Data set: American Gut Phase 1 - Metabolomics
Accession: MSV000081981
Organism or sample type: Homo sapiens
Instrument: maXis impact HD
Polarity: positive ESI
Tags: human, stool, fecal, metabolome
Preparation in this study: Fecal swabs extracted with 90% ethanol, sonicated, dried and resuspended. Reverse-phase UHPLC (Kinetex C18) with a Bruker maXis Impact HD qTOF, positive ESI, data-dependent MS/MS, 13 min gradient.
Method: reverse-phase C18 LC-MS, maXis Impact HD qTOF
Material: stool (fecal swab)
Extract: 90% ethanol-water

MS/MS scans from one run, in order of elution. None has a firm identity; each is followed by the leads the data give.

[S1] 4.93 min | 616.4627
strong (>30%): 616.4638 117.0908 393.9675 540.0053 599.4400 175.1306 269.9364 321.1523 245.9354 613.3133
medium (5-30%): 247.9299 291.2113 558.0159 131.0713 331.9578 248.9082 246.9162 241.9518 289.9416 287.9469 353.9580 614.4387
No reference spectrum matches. Formula: undetermined. Fragments with one fitting formula: 117.0908 C6H13O2+.

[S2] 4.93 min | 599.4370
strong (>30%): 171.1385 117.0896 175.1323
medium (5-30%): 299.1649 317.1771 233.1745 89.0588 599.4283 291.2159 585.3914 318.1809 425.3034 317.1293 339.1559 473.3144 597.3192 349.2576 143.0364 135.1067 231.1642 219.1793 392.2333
Tentative composition C30H63O11+. This scan alone may not settle the call.

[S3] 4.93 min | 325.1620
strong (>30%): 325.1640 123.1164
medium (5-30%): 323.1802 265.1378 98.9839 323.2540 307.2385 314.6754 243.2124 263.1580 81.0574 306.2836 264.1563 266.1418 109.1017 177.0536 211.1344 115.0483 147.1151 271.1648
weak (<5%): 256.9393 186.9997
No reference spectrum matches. Formula: undetermined. Fragments with one fitting formula: 147.1151 C11H15+, 123.1164 C9H15+.

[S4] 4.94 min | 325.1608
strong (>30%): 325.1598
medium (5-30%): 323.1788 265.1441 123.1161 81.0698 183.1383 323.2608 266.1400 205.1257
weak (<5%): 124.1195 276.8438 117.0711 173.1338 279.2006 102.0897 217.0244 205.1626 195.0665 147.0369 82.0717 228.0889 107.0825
Tentative composition C15H26NaO6+. This scan alone may not settle the call.

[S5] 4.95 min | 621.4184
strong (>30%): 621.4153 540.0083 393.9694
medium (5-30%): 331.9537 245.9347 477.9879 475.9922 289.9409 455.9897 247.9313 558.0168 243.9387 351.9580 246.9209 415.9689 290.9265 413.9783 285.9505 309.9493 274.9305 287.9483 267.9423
Tentative composition C30H62NaO11+. Another ion of the same compound would help confirm this. Some main peaks are unassigned, so the spectrum may be mixed.

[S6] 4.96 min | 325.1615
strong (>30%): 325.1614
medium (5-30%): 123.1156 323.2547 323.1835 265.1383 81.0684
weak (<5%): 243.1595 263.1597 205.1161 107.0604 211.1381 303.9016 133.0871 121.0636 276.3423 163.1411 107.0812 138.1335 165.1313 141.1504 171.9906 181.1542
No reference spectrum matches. Formula: undetermined. Losses from the precursor: C2H4O2 to 265.1383. Fragments with one fitting formula: 123.1156 C9H15+.

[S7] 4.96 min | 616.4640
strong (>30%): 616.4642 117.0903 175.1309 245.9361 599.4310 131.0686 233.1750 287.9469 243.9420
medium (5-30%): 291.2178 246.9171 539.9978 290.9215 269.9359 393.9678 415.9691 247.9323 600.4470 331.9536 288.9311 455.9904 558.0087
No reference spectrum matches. Formula: undetermined. Fragments with one fitting formula: 117.0903 C6H13O2+.

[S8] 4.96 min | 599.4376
strong (>30%): 117.0909 [C6H13O2+] 175.1324 [C9H19O3+] 171.1382 599.4337 [precursor]
medium (5-30%): 317.1759 291.2170 89.0585 [C4H9O2+] 233.1744 299.1667 [C12H27O8+] 172.1412 115.0737 [C6H11O2+] 425.3139 85.0986 593.3713 87.0422 91.0508 367.2595 133.0845 [C6H13O3+] 173.1141 234.1762 555.2247 585.3713
Tentatively PPG (10), CC(O)COC(C)COC(C)COC(C)COC(C)COC(C)COC(C)COC(C)COC(C)COC(C)CO (C30H62O11, [M+H]+). This scan alone may not settle the call.
Ranked candidates for C30H62O11 [M+H]+: PPG (10), CC(O)COC(C)COC(C)COC(C)COC(C)COC(C)COC(C)COC(C)COC(C)COC(C)CO 0.56; CC(O)COC(C)COC(C)COC(C)COC(C)COCC(C)OCC(C)OCC(C)OCC(C)OCC(C)O 0.16; not listed 0.28

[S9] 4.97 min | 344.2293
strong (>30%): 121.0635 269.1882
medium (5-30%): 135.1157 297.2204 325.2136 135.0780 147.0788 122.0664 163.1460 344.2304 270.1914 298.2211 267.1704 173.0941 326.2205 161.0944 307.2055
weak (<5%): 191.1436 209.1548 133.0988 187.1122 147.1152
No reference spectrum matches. Formula: undetermined. Fragments with one fitting formula: 163.1460 C12H19+, 135.1157 C10H15+.

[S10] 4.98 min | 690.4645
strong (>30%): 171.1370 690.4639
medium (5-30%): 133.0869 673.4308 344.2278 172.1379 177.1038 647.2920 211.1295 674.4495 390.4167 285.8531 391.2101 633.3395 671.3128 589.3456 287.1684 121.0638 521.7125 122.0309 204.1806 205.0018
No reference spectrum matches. Formula: undetermined. Fragments with one fitting formula: 171.1370 C10H19O2+, 121.0638 C8H9O+.

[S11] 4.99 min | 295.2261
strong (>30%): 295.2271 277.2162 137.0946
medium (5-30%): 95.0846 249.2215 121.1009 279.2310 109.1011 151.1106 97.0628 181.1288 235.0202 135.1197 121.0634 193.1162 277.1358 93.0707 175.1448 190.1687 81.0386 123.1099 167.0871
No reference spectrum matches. Formula: undetermined. Fragments with one fitting formula: 151.1106 C10H15O+, 95.0846 C7H11+.

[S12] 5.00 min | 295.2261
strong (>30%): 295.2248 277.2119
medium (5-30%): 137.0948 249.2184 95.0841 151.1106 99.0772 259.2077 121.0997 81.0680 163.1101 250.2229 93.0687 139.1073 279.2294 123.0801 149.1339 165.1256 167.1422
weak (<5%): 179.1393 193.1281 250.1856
Ion formula C18H31O3+; adduct and structure open.

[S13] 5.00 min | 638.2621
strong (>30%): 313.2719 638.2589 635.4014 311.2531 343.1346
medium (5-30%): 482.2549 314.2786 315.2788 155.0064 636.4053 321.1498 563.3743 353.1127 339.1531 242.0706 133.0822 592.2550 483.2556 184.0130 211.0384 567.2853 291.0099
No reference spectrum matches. Formula: undetermined. Losses from the precursor: CH2O2 to 592.2550.

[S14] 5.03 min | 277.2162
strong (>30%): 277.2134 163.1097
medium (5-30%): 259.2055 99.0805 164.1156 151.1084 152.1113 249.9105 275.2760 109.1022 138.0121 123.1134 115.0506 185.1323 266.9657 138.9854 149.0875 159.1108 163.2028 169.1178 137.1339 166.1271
Tentative composition C18H29O2+. Another ion of the same compound would help confirm this.

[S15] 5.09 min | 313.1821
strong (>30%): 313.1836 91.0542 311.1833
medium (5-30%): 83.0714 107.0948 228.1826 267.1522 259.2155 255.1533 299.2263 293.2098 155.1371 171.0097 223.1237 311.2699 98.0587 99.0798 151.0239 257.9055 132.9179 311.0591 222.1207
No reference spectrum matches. Formula: undetermined. Fragments with one fitting formula: 99.0798 C6H11O+, 91.0542 C7H7+. Commonly read as 91.0542 (benzyl or tropylium), though other structures fit.

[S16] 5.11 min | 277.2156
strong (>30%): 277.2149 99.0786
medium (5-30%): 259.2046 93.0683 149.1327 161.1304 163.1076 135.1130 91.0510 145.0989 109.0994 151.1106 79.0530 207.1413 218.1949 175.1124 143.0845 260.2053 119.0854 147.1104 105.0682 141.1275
Ion formula C18H29O2+; adduct and structure open.

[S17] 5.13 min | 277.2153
strong (>30%): 277.2153 [precursor]
medium (5-30%): 99.0785 163.1104 [C11H15O+] 259.2034 [C18H27O+] 241.1959 141.1260 [C9H17O+] 163.1468 [C12H19+] 189.1244 131.0842 [C10H11+] 133.0995 [C10H13+] 149.1295 147.1150 [C11H15+] 161.1312 [C12H17+] 145.1008 [C11H13+] 151.1105 [C10H15O+]
weak (<5%): 231.2131 169.1240 260.2081 119.0830 175.1476 [C13H19+] 179.1433 159.1160 [C12H15+]
Ion formula C18H29O2+; adduct and structure open. This scan alone may not settle the call.

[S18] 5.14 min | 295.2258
strong (>30%): 99.0790 [C6H11O+] 151.1107 [C10H15O+] 277.2162 163.1109 [C11H15O+]
medium (5-30%): 259.2069 179.1420 [C12H19O+] 145.1006 [C11H13+] 161.1301 119.0843 [C9H11+] 135.1160 [C10H15+] 295.2240 [precursor] 152.1151 278.2155 81.0685 [C6H9+] 139.0761 121.0994 [C9H13+] 133.0978 100.0822 241.1936 [C18H25+] 165.1288 181.1185 83.0839 [C6H11+]
C18H31O3+; most likely C18H30O3 as [M+H]+. No structure assigned.

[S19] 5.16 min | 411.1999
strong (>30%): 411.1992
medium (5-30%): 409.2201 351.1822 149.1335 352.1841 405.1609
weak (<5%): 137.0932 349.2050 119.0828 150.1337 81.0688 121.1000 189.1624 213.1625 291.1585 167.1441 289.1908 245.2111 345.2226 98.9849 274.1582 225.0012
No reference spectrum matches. Formula: undetermined. Fragments with one fitting formula: 121.1000 C9H13+, 81.0688 C6H9+.

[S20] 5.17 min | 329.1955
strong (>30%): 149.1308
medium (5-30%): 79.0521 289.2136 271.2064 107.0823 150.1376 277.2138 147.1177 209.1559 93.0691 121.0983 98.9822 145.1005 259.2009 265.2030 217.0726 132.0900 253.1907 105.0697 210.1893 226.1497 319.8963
Ion formula C17H29O6+; adduct and structure open. This scan alone may not settle the call. Some main peaks are unassigned, so the spectrum may be mixed.

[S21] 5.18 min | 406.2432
strong (>30%): 149.1319 [C11H17+] 329.1951
medium (5-30%): 150.1339 121.0987 107.0842 [C8H11+] 269.1742 330.1994 93.0693 [C7H9+] 189.1636 327.2050
weak (<5%): 267.1946 329.1614 109.1032 79.0517 314.2008 83.0838 161.1299 287.1622 295.2666 306.1350 321.0110 351.2040
Tentative composition C19H36NO8+. This scan alone may not settle the call.

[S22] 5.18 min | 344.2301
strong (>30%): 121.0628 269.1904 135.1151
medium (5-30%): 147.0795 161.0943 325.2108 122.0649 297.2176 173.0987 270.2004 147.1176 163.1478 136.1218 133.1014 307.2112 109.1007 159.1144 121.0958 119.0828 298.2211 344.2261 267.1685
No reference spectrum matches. Formula: undetermined. Fragments with one fitting formula: 135.1151 C10H15+, 121.0958 C4H13N2O2+, 109.1007 C8H13+.
